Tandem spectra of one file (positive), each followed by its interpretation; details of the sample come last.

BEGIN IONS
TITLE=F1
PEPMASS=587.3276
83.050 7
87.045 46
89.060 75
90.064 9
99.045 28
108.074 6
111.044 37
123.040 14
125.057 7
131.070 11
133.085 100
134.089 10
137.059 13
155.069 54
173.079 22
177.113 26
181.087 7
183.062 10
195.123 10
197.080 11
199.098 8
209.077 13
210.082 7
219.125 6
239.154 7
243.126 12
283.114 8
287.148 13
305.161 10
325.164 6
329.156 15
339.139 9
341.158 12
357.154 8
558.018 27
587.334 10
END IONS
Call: Tentative composition C26H51O14+. This ion alone may not settle the call. tR 3.8 min.
Peak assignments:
- 83.050 C5H7O+
- 89.060 C4H9O2+
- 99.045 C5H7O2+
- 111.044 C6H7O2+
- 131.070 C6H11O3+
- 133.085 C6H13O3+
- 177.113 C8H17O4+
- 195.123 C8H19O5+
- 587.334 precursor

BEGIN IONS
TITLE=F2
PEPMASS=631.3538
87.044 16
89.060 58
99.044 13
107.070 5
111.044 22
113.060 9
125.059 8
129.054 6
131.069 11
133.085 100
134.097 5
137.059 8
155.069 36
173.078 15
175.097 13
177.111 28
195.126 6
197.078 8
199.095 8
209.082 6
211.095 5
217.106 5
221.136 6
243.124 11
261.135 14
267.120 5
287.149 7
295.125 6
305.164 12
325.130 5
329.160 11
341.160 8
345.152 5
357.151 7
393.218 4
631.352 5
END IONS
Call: Ion C28H55O15+, likely [M+H]+ of C28H54O15; structure open. tR 3.9 min.
Peak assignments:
- 87.044 C4H7O2+
- 89.060 C4H9O2+
- 99.044 C5H7O2+
- 107.070 C4H11O3+
- 111.044 C6H7O2+
- 113.060 C6H9O2+
- 125.059 C7H9O2+
- 131.069 C6H11O3+
- 133.085 C6H13O3+
- 175.097 C8H15O4+
- 287.149 C14H23O6+
- 329.160 C16H25O7+
- 341.160 C17H25O7+
- 631.352 precursor
Possible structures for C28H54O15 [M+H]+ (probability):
- OCCOCCOCCOCCOCCOCCOC1COC2C(OCCOCCOCCOCCOCCO)COC12 (in silico) (0.05)
- O=C(O)CCCCC(=O)OCCOCCOCCOCCOCCOCCOCCOCCOCCOCCOCCO (0.04)
- O=C(CCCCC(=O)OCCOCCOCCOCCOCCOCCO)OCCOCCOCCOCCOCCO (in silico) (0.03)
- none of these (0.88)

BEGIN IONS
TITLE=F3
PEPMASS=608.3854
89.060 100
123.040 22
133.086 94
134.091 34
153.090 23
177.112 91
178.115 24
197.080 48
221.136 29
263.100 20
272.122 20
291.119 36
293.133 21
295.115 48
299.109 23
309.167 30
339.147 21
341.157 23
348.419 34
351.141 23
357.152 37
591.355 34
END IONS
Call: Tentative composition C26H58NO14+. tR 3.9 min.

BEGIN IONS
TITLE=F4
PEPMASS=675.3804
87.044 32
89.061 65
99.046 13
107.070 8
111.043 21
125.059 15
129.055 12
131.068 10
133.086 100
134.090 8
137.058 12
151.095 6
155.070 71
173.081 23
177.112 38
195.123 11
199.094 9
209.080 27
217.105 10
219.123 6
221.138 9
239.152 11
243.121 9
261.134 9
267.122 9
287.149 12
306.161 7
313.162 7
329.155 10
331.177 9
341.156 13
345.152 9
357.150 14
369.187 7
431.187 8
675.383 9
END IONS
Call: Tentative composition C30H59O16+. A better scan would help confirm this. tR 3.9 min.
Peak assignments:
- 87.044 C4H7O2+
- 89.061 C4H9O2+
- 107.070 C4H11O3+
- 111.043 C6H7O2+
- 125.059 C7H9O2+
- 129.055 C6H9O3+
- 133.086 C6H13O3+
- 155.070 C8H11O3+
- 173.081 C8H13O4+
- 177.112 C8H17O4+
- 195.123 C8H19O5+
- 219.123 C10H19O5+
- 221.138 C10H21O5+
- 287.149 C14H23O6+
- 329.155 C23H21O2+
- 357.150 C24H21O3+
- 675.383 precursor
Possible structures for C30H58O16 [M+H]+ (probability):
- O=C(O)CCCCC(=O)OCCOCCOCCOCCOCCOCCOCCOCCOCCOCCOCCOCCO (0.11)
- COC(=O)CCOCCOCCOCCOCCOCCOCCOCCOCCOCCOCCOCCOCCC(=O)OC (0.03)
- none of these (0.86)

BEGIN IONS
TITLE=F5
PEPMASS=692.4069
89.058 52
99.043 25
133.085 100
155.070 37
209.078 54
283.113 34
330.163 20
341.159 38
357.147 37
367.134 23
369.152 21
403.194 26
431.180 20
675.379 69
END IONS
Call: Ion formula C30H62NO16+; adduct and structure open. A better scan would help confirm this. tR 4.0 min.

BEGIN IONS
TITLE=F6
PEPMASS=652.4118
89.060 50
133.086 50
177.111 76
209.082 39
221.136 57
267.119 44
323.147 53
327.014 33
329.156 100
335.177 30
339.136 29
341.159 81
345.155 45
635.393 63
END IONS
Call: Ion formula C28H62NO15+; adduct and structure open. A better scan would help confirm this. tR 4.0 min.

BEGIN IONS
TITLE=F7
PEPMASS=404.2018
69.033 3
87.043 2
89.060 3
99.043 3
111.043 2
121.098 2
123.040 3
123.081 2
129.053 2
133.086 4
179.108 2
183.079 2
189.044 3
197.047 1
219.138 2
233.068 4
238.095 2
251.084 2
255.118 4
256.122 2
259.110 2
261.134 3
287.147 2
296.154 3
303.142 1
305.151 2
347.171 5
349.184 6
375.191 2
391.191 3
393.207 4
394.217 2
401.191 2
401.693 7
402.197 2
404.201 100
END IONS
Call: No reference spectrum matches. Formula: undetermined. By mass alone: 89.060 C4H9O2+, 69.033 C4H5O+. tR 4.1 min.

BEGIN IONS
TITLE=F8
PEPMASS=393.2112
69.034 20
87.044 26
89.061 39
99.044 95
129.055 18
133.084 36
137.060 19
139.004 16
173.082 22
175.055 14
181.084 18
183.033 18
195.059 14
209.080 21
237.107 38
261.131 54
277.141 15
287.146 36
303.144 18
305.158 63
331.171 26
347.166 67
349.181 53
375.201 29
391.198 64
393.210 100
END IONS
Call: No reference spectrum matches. Formula: undetermined. Neutral losses: H2O to 375.201. By mass alone: 173.082 C9H9N4+, 129.055 C6H9O3+, 99.044 C5H7O2+, 87.044 C4H7O2+. tR 4.1 min.

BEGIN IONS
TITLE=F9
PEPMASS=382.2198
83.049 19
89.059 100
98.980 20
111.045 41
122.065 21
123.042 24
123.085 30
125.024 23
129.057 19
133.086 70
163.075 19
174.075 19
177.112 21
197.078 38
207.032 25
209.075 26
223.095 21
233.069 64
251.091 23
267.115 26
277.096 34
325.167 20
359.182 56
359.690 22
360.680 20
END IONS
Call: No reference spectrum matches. Formula: undetermined. By mass alone: 133.086 C6H13O3+, 125.024 C6H5O3+, 83.049 C5H7O+. tR 4.1 min.

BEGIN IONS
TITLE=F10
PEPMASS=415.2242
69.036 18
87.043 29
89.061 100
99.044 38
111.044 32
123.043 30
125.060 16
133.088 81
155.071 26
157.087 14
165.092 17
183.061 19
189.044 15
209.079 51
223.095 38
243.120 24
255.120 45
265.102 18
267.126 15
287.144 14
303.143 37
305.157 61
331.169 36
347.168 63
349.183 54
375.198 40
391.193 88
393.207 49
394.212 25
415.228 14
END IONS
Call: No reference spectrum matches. Formula: undetermined. By mass alone: 155.071 C8H11O3+, 125.060 C7H9O2+, 111.044 C6H7O2+, 99.044 C5H7O2+. tR 4.1 min.

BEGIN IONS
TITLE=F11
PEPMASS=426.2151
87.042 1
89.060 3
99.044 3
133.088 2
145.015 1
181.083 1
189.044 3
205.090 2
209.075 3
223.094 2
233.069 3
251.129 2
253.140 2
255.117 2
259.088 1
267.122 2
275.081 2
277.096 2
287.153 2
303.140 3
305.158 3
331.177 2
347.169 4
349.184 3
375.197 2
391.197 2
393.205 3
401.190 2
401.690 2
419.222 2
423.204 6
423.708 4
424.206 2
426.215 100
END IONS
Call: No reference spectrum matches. Formula: undetermined. By mass alone: 99.044 C5H7O2+, 89.060 C4H9O2+. tR 4.1 min.

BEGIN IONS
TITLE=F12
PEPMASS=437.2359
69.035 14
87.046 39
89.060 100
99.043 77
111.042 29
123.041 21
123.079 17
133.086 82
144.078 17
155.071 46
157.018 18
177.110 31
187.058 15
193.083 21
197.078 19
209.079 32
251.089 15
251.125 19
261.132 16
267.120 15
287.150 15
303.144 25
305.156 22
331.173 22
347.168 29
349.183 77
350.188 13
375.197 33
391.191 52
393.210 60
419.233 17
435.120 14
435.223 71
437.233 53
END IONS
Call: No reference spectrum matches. Formula: undetermined. By mass alone: 155.071 C8H11O3+, 133.086 C6H13O3+, 89.060 C4H9O2+. tR 4.2 min.

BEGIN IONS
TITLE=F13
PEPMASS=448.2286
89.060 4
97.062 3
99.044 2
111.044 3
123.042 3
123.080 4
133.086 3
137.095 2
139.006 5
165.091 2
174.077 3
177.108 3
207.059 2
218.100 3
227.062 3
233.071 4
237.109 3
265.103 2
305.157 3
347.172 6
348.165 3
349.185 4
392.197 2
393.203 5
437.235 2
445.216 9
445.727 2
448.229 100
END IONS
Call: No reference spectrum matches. Formula: undetermined. By mass alone: 133.086 C6H13O3+, 111.044 C6H7O2+, 99.044 C5H7O2+, 89.060 C4H9O2+. tR 4.2 min.

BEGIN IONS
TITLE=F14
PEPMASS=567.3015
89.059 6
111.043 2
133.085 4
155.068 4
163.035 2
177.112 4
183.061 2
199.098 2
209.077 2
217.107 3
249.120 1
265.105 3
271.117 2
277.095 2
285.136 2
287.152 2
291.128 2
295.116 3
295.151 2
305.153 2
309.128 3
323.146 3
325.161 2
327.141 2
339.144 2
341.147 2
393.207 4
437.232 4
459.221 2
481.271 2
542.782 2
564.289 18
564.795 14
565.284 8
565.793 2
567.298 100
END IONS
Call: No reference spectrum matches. Formula: undetermined. By mass alone: 89.059 C4H9O2+. tR 4.2 min.

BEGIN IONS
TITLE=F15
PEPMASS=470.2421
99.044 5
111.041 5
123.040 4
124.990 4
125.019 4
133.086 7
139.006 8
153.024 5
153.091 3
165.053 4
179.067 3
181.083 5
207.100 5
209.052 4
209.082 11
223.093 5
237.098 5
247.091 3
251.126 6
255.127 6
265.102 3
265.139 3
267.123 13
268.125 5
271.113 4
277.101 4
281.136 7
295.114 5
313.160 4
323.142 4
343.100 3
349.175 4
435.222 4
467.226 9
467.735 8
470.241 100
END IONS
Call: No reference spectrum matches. Formula: undetermined. By mass alone: 153.091 C9H13O2+, 133.086 C6H13O3+, 99.044 C5H7O2+. tR 4.3 min.

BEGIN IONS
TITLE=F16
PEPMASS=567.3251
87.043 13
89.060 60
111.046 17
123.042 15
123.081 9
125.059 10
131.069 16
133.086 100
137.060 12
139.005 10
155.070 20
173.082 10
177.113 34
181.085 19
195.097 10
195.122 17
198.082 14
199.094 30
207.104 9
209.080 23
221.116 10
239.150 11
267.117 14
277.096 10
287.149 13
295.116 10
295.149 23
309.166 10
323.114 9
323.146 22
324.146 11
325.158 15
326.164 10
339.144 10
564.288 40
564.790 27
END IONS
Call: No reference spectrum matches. Formula: undetermined. By mass alone: 133.086 C6H13O3+. tR 4.3 min.

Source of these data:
Organism listed for the study: Homo sapiens
Instrument: maXis
Method: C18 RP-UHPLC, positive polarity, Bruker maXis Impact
Extract: ethanol
Title: CIAO C18-LC-MS/MS Positive Polarity
